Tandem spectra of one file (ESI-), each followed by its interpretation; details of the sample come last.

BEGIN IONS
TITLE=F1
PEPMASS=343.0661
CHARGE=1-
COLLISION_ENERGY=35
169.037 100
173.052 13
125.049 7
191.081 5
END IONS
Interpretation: Ion formula probably C14H15O10-. This scan alone may not settle the call. (p = 0.88). It comes off at 14.2 min.
Annotated peaks: 169.037 C4H9O7-
Structure candidates for C14H16O10 [M-H]-, most likely first: Theogallin, O=C(OC1CC(O)(C(=O)O)CC(O)C1O)c1cc(O)c(O)c(O)c1 (0.21) | 4-O-Galloylquinic acid, O=C(OC1C(O)CC(O)(C(=O)O)CC1O)c1cc(O)c(O)c(O)c1 (0.03) | other (0.76)

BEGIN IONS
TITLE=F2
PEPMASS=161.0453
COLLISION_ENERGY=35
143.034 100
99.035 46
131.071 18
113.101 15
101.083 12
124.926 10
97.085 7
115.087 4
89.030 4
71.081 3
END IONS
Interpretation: Ion formula probably C6H9O5-. (p = 0.53). It comes off at 12.3 min.
Annotated peaks: 143.034 C6H7O4- loss of H2O

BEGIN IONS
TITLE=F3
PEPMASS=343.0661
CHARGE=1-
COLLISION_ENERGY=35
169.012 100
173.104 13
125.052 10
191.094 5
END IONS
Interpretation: Ion formula probably C14H15O10-. This scan alone may not settle the call. Much of the strong signal is not assigned to this ion. It comes off at 14.2 min.

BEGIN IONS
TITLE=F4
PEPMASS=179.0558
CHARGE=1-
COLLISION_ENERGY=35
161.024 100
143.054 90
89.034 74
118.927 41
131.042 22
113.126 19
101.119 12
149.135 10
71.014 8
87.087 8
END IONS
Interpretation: Ion formula probably C6H11O6-. Possibly formed in the source. Much of the strong signal is not assigned to this ion. It comes off at 14.2 min.

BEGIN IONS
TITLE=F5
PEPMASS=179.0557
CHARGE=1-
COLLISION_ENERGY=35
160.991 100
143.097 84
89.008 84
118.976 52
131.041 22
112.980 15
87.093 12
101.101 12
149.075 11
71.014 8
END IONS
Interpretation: Ion formula probably C6H11O6-. This ion alone may not settle the call. Much of the strong signal is not assigned to this ion. It comes off at 14.6 min.

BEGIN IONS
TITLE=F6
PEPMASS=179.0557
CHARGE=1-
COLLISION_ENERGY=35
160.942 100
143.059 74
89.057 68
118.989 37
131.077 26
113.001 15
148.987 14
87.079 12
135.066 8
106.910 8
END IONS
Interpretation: Ion formula probably C6H11O6-. This ion alone may not settle the call. Much of the strong signal is not assigned to this ion. It comes off at 12.5 min.

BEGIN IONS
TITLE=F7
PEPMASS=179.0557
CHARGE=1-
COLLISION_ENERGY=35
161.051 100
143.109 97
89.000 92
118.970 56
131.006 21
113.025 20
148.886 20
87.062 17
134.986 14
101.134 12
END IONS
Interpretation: Ion formula probably C6H11O6-. This ion alone may not settle the call. Much of the strong signal is not assigned to this ion. It comes off at 12.3 min.

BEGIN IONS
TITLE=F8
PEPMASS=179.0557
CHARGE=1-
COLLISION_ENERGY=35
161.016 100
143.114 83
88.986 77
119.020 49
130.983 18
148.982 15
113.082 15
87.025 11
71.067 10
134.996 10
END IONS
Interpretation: Ion formula probably C6H11O6-. This scan alone may not settle the call. Much of the strong signal is not assigned to this ion. It comes off at 12.2 min.

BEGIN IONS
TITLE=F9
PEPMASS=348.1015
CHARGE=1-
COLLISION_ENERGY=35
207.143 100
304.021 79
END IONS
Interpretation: Ion formula probably C16H18N3O4S-. This scan alone may not settle the call. Much of the strong signal is not assigned to this ion. It comes off at 13.9 min.

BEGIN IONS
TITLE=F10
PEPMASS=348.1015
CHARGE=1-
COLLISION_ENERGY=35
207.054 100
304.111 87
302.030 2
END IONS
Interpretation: Tentatively Ampicillin, CC1(C)SC2C(NC(=O)C(N)c3ccccc3)C(=O)N2C1C(=O)O or a related isomer (C16H19N3O4S, [M-H]-). This scan alone may not settle the call. (p = 0.56). It comes off at 13.8 min.
Annotated peaks: 304.111 C15H18N3O2S- loss of CO2
Structure candidates for C16H19N3O4S [M-H]-, most likely first: Ampicillin, CC1(C)SC2C(NC(=O)C(N)c3ccccc3)C(=O)N2C1C(=O)O (0.56) | CC1(C)SC2CN(NC(=O)Cc3ccccc3)C(=O)N2C1C(=O)O (0.06) | Penicillin T, CC1(C)SC2C(NC(=O)Cc3ccc(N)cc3)C(=O)N2C1C(=O)O (0.06) | cephradine, CC1=C(C(=O)O)N2C(=O)C(NC(=O)C(N)C3=CCC=CC3)C2SC1 (0.04) | other (0.28)

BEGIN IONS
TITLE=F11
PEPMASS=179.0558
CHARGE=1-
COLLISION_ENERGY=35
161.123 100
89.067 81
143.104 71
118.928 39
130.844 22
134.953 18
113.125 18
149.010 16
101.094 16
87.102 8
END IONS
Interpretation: Ion formula probably C6H11O6-. This ion alone may not settle the call. Much of the strong signal is not assigned to this ion. It comes off at 12.3 min.

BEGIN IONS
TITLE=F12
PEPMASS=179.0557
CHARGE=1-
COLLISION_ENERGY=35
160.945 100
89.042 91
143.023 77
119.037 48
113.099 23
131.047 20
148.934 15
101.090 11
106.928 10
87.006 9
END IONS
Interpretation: Ion formula probably C6H11O6-. Possibly formed in the source. Much of the strong signal is not assigned to this ion. It comes off at 14.1 min.

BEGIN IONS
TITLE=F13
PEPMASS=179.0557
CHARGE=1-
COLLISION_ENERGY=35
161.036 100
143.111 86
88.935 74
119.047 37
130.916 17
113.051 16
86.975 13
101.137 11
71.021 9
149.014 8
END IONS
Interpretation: Ion formula probably C6H11O6-. This ion alone may not settle the call. Much of the strong signal is not assigned to this ion. It comes off at 12.5 min.

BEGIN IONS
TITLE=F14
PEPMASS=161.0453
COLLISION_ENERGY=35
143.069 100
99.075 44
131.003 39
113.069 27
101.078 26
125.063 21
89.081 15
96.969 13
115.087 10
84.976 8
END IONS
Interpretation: Ion formula probably C6H9O5-. This scan alone may not settle the call. Much of the strong signal is not assigned to this ion. It comes off at 12.4 min.

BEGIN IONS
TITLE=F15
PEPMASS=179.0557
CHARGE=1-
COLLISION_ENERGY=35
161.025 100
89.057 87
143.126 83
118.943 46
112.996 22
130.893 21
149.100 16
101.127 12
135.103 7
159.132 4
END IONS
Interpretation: Ion formula probably C6H11O6-. This ion alone may not settle the call. Much of the strong signal is not assigned to this ion. It comes off at 14.6 min.

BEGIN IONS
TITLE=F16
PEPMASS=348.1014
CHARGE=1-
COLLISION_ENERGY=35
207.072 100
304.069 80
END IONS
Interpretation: Tentatively Ampicillin, CC1(C)SC2C(NC(=O)C(N)c3ccccc3)C(=O)N2C1C(=O)O or a related isomer (C16H19N3O4S, [M-H]-). This scan alone may not settle the call. (p = 0.68). It comes off at 14.8 min.
Structure candidates for C16H19N3O4S [M-H]-, most likely first: Ampicillin, CC1(C)SC2C(NC(=O)C(N)c3ccccc3)C(=O)N2C1C(=O)O (0.68) | Penicillin T, CC1(C)SC2C(NC(=O)Cc3ccc(N)cc3)C(=O)N2C1C(=O)O (0.03) | other (0.29)

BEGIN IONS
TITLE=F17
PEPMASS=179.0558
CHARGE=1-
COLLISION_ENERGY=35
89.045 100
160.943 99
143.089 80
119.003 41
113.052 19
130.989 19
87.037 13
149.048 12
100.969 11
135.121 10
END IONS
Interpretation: Ion formula probably C6H11O6-. This ion alone may not settle the call. Much of the strong signal is not assigned to this ion. It comes off at 12.3 min.

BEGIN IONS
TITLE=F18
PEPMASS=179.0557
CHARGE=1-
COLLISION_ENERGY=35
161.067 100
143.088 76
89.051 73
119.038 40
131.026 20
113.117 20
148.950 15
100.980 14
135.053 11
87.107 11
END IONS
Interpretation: Ion formula probably C6H11O6-. This scan alone may not settle the call. Much of the strong signal is not assigned to this ion. It comes off at 12.1 min.

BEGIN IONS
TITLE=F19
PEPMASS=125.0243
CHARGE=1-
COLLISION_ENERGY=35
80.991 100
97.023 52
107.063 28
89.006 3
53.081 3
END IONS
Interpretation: Ion formula probably C6H5O3-. This scan alone may not settle the call. Much of the strong signal is not assigned to this ion. It comes off at 14.3 min.

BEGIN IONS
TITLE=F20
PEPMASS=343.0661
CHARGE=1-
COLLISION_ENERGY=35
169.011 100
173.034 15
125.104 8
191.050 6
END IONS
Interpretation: Likely formula C14H16O10 ([M-H]-, ion C14H15O10-). Much of the strong signal is not assigned to this ion. It comes off at 14.1 min.

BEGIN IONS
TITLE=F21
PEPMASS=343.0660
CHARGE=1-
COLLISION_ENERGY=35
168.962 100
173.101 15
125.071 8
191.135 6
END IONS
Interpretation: Ion formula probably C14H15O10-. This scan alone may not settle the call. (p = 0.88). It comes off at 14.1 min.
Annotated peaks: 168.962 C2HO9-
Structure candidates for C14H16O10 [M-H]-, most likely first: Theogallin, O=C(OC1CC(O)(C(=O)O)CC(O)C1O)c1cc(O)c(O)c(O)c1 (0.21) | 4-O-Galloylquinic acid, O=C(OC1C(O)CC(O)(C(=O)O)CC1O)c1cc(O)c(O)c(O)c1 (0.03) | other (0.76)

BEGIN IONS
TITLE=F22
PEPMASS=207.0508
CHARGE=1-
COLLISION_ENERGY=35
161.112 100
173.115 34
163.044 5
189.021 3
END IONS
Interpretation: Ion formula probably C7H11O7-. This ion alone may not settle the call. Much of the strong signal is not assigned to this ion. It comes off at 14.7 min.

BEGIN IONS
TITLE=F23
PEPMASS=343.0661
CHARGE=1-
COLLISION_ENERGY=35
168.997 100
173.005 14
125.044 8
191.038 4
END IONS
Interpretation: Ion formula probably C14H15O10-. This scan alone may not settle the call. Much of the strong signal is not assigned to this ion. It comes off at 14.3 min.

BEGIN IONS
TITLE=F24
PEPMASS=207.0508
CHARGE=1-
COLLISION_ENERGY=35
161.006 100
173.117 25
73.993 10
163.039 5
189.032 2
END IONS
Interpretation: Ion formula probably C7H11O7-. This ion alone may not settle the call. Much of the strong signal is not assigned to this ion. It comes off at 14.7 min.

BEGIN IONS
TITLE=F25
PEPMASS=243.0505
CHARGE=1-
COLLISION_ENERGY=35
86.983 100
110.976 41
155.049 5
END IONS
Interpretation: Likely inorganic or metal-containing ion. (p = 0.65). It comes off at 14.2 min.

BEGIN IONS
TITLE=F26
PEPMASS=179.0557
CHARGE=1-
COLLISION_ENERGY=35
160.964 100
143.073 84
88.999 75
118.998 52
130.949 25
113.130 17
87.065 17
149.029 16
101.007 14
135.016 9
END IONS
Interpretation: Ion formula probably C6H11O6-. This scan alone may not settle the call. Much of the strong signal is not assigned to this ion. It comes off at 12.2 min.

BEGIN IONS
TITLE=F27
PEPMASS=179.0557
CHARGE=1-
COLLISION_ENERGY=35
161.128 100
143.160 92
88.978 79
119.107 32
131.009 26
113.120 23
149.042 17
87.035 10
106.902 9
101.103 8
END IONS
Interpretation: Ion formula probably C6H11O6-. Possibly formed in the source. Much of the strong signal is not assigned to this ion. It comes off at 14.1 min.

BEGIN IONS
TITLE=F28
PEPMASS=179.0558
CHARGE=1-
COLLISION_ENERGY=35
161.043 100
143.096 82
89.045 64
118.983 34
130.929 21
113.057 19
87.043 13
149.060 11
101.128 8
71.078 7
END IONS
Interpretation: Ion formula probably C6H11O6-. This ion alone may not settle the call. Much of the strong signal is not assigned to this ion. It comes off at 12.6 min.

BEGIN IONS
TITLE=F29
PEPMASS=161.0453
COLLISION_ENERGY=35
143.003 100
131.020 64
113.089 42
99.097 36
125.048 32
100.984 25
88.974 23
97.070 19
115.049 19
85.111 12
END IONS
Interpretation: Ion formula probably C6H9O5-. This scan alone may not settle the call. Much of the strong signal is not assigned to this ion. It comes off at 12.4 min.

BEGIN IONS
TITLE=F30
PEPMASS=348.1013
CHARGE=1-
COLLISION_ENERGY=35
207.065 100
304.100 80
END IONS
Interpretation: Tentatively Ampicillin, CC1(C)SC2C(NC(=O)C(N)c3ccccc3)C(=O)N2C1C(=O)O or a related isomer (C16H19N3O4S, [M-H]-). (p = 0.64). It comes off at 14.7 min.
Annotated peaks: 207.065 C11H11O4-
Structure candidates for C16H19N3O4S [M-H]-, most likely first: Ampicillin, CC1(C)SC2C(NC(=O)C(N)c3ccccc3)C(=O)N2C1C(=O)O (0.32) | other (0.68)

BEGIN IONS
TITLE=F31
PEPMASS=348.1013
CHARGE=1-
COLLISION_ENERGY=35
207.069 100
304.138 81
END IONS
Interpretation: Ion formula probably C16H18N3O4S-. This scan alone may not settle the call. It comes off at 14.8 min.

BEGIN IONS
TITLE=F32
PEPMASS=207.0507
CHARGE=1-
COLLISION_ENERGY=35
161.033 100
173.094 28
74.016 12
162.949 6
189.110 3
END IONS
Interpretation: Ion formula probably C7H11O7-. This ion alone may not settle the call. Much of the strong signal is not assigned to this ion. It comes off at 14.7 min.

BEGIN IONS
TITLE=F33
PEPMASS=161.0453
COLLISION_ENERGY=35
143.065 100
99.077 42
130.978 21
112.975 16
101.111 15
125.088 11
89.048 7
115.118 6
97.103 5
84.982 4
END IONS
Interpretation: Ion formula probably C6H9O5-. Much of the strong signal is not assigned to this ion. It comes off at 12.3 min.

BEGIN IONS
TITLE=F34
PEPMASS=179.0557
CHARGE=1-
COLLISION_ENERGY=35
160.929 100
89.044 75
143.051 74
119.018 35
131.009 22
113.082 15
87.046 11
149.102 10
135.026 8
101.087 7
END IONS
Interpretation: Ion formula probably C6H11O6-. This ion alone may not settle the call. Much of the strong signal is not assigned to this ion. It comes off at 12.3 min.

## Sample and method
Listed for the study as a whole: Jatropha curcas, blank sample
Instrument: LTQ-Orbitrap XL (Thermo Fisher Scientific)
Run details: tissue: fruit; organism: Jatropha curcas; dev stage: stage 3; isolate: KDRI2022_SE15_JC0003
Project: Comparison of fruit metabolites among developmental stages of Jatropha curcas
Accession: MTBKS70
